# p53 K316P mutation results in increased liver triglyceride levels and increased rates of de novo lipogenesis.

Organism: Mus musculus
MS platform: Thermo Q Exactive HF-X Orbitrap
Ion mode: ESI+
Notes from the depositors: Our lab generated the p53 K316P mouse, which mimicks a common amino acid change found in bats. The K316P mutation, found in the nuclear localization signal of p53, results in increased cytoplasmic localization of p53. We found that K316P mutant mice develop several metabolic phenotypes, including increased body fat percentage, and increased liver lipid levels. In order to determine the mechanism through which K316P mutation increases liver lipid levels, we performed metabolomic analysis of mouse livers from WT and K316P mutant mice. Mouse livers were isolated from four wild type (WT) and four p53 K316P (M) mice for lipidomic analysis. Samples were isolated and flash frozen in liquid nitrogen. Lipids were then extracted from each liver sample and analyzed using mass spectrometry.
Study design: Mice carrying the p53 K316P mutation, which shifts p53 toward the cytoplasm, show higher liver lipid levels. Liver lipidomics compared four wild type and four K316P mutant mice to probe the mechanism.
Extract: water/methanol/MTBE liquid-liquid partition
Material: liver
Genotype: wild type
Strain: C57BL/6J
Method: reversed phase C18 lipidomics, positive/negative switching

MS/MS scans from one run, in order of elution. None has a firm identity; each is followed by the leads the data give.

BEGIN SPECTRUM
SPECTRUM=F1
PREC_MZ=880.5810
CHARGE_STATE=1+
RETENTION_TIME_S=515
(502.3283,2)
(500.3114,1)
(283.9973,1)
(184.0733,100) = C5H15NO4P+
(125.0001,4) = C2H6O4P+
(104.1074,1)
(86.0969,10) = C5H12N+
END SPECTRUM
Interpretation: Ion formula probably C52H83NO8P+. (p = 0.74)

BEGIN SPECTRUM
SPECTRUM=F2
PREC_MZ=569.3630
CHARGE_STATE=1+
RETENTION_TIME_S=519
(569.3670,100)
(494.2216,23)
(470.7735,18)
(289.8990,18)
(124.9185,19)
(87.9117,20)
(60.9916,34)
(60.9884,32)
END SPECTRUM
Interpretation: Composition C30H58KO5S+; not identified further. This ion alone may not settle the call.

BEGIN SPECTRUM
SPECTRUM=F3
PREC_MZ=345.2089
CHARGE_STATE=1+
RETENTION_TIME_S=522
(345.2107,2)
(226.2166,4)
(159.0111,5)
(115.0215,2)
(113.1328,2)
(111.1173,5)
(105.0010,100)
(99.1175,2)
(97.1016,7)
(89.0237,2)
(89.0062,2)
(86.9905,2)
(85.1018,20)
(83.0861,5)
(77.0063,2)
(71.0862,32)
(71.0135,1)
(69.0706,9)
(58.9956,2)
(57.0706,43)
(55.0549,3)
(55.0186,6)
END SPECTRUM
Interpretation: Candidate ion formulas, none certain: C18H33O4S+ (97% of fragment height). Top candidate: [M+H]+ of C18H32O4S. Under C18H33O4S+: fragments: 159.0111 C6H7O3S+, 111.1173 C8H15+, 105.0010 C3H5O2S+, 97.1016 C7H13+, 85.1018 C6H13+, 83.0861 C6H11+, 71.0862 C5H11+, 69.0706 C5H9+, 57.0706 C4H9+, 55.0186 C3H3O+. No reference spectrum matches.

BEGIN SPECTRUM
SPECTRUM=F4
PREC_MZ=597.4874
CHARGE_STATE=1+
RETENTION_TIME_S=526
(597.4882,77) = precursor
(263.2364,13)
(161.1324,15) = C12H17+
(149.1324,12) = C11H17+
(147.1168,15) = C11H15+
(135.1171,23) = C10H15+
(133.1016,20) = C10H13+
(123.1170,23) = C9H15+
(121.1013,47) = C9H13+
(119.0858,19) = C9H11+
(109.1014,40) = C8H13+
(107.0858,36) = C8H11+
(105.0702,18) = C8H9+
(95.0860,83) = C7H11+
(93.0703,59) = C7H9+
(91.0547,24) = C7H7+
(83.0861,17) = C6H11+
(81.0704,100) = C6H9+
(79.0548,46) = C6H7+
(69.0706,26) = C5H9+
(67.0549,80) = C5H7+
(55.0550,15) = C4H7+
END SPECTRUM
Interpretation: Ion formula probably C39H65O4+.

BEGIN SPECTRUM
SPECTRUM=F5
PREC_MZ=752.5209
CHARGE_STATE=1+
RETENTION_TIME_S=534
(752.5236,12) = precursor
(693.4489,22) = C37H67NaO8P+
(569.4556,75)
(547.4733,26)
(439.2234,4)
(184.0736,58)
(146.9820,100) = C2H5NaO4P+
(135.1173,5) = C10H15+
(125.0008,3)
(121.1016,4) = C9H13+
(109.1017,3)
(97.1019,4)
(95.0861,8) = C7H11+
(93.0706,3)
(86.0971,39) = C5H12N+
(83.0862,5) = C6H11+
(81.0706,7) = C6H9+
(71.0862,3)
(69.0705,4) = C5H9+
(67.0550,4) = C5H7+
(60.9864,3)
(57.0706,3)
END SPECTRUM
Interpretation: Likely formula C40H76NO8P ([M+Na]+, ion C40H76NNaO8P+). (p = 0.87)

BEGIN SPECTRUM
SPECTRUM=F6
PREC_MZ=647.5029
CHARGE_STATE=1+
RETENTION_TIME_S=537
(647.5042,51) = precursor
(215.0046,17)
(145.1016,24) = C11H13+
(135.1170,17) = C10H15+
(133.1014,31) = C10H13+
(131.0857,35) = C10H11+
(123.1170,23) = C9H15+
(121.1015,26) = C9H13+
(119.0858,38) = C9H11+
(117.0702,27) = C9H9+
(109.1016,36) = C8H13+
(107.0859,33) = C8H11+
(105.0703,42) = C8H9+
(95.0860,78) = C7H11+
(93.0704,64) = C7H9+
(91.0548,70) = C7H7+
(83.0859,16) = C6H11+
(81.0705,100) = C6H9+
(79.0548,60) = C6H7+
(69.0706,25) = C5H9+
(67.0549,100) = C5H7+
(55.0550,21) = C4H7+
END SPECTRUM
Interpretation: Likely formula C43H68O5 ([M+H-H2O]+, ion C43H67O4+). (p = 0.88)

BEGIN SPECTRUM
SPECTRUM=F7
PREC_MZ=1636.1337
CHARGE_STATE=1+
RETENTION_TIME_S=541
(830.5660,4)
(829.5540,2)
(828.5500,2)
(806.5714,3)
(770.4806,2)
(769.4749,2)
(647.4963,1)
(646.4886,4)
(645.4849,5)
(198.0891,2)
(184.0733,100) = C5H15NO4P+
(146.9819,3)
(125.0001,4) = C2H6O4P+
END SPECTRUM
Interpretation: Ion formula probably C94H161N2O16P2+.

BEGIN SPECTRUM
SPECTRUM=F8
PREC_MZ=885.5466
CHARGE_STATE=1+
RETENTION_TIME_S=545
(711.7337,8)
(625.5189,72)
(339.2892,100)
(287.2368,9) = C20H31O+
(269.2269,15) = C20H29+
(265.2535,12) = C18H33O+
(203.1795,13) = C15H23+
(135.1169,11) = C10H15+
(133.1013,10) = C10H13+
(121.1016,21) = C9H13+
(119.0858,19) = C9H11+
(109.1014,13) = C8H13+
(107.0859,8) = C8H11+
(105.0707,12) = C8H9+
(95.0862,29) = C7H11+
(93.0704,20) = C7H9+
(91.0549,15) = C7H7+
(83.0861,23) = C6H11+
(81.0705,26) = C6H9+
(79.0549,13) = C6H7+
(69.0705,16) = C5H9+
(67.0548,19) = C5H7+
END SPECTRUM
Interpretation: Composition C47H82O13P+; not identified further. Class: Glycerophospholipids. (p = 0.99)

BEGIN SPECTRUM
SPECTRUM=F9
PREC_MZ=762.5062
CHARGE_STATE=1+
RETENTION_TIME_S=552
(621.4886,100)
(239.2361,9)
(214.8839,25)
(214.8621,21)
(184.0738,11) = C5H15NO4P+
(145.1014,11) = C11H13+
(131.0857,10) = C10H11+
(129.0701,12) = C10H9+
(119.0855,10) = C9H11+
(117.0700,13) = C9H9+
(105.0701,12) = C8H9+
(95.0859,15) = C7H11+
(93.0703,11) = C7H9+
(91.0548,32) = C7H7+
(85.1016,11) = C6H13+
(83.0859,12) = C6H11+
(81.0703,16) = C6H9+
(79.0547,20) = C6H7+
(71.0862,18) = C5H11+
(67.0548,12) = C5H7+
(60.9657,10)
(57.0706,20) = C4H9+
END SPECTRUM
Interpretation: Composition C43H73NO8P+; not identified further. Class: Glycerophospholipids. (p = 1.00)

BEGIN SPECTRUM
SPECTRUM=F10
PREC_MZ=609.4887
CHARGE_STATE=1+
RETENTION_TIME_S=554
(609.4886,85) = precursor
(225.2211,18)
(145.1015,22) = C11H13+
(133.1013,22) = C10H13+
(131.0858,46) = C10H11+
(129.0702,18) = C10H9+
(119.0860,36) = C9H11+
(117.0703,32) = C9H9+
(109.1016,47) = C8H13+
(107.0861,25) = C8H11+
(105.0704,42) = C8H9+
(95.0861,94) = C7H11+
(93.0705,62) = C7H9+
(91.0548,75) = C7H7+
(85.1018,45) = C6H13+
(83.0862,33) = C6H11+
(81.0705,75) = C6H9+
(79.0549,63) = C6H7+
(71.0862,76) = C5H11+
(69.0706,41) = C5H9+
(67.0550,70) = C5H7+
(57.0706,100) = C4H9+
END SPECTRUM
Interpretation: Ion formula probably C40H65O4+. (p = 0.80)

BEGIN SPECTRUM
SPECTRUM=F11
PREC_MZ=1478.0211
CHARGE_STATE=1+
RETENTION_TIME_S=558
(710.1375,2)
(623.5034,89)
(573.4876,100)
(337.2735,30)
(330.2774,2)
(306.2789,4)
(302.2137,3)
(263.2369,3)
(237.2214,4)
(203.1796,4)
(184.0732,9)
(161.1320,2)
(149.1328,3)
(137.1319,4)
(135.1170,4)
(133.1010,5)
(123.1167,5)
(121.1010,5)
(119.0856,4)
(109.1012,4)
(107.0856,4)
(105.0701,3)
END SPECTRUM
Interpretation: Fragments with one fitting formula: 123.1167 C9H15+, 121.1010 C9H13+. No confident formula. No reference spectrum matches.

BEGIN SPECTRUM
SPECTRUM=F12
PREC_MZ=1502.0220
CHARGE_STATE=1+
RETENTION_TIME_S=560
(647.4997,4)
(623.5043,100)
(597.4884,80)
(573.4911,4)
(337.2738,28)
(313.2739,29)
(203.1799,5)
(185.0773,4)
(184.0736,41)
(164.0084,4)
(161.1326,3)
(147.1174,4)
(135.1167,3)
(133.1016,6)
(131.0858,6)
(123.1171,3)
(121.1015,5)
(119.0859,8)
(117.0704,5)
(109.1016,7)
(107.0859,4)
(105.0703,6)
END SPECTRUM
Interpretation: Ion formula probably C82H148N2NaO16P2+. This ion alone may not settle the call. Some main peaks are unassigned, so the spectrum may be mixed.

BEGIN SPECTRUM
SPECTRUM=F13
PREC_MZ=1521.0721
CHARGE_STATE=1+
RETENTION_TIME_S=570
(807.5764,4)
(806.5703,3)
(185.0770,6)
(184.0734,100) = C5H15NO4P+
(124.9999,5) = C2H6O4P+
END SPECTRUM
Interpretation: Ion formula probably C84H152N3O16P2+.

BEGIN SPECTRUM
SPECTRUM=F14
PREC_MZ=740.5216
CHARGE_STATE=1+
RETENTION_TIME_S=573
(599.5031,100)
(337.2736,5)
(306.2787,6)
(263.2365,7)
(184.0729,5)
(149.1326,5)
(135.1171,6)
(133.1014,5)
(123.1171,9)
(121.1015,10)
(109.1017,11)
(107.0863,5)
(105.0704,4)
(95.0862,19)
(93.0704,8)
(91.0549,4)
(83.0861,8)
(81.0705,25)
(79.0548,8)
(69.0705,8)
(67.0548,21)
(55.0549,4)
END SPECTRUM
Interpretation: Composition C41H75NO8P+; not identified further.

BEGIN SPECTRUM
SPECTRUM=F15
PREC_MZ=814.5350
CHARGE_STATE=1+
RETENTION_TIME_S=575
(814.5286,2)
(631.5095,2)
(302.2134,3)
(192.0395,2)
(72.0815,100) = C4H10N+
(70.0658,3)
(60.9991,2)
(57.0581,1)
END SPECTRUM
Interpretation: Ion formula probably C45H78NNaO8P+.
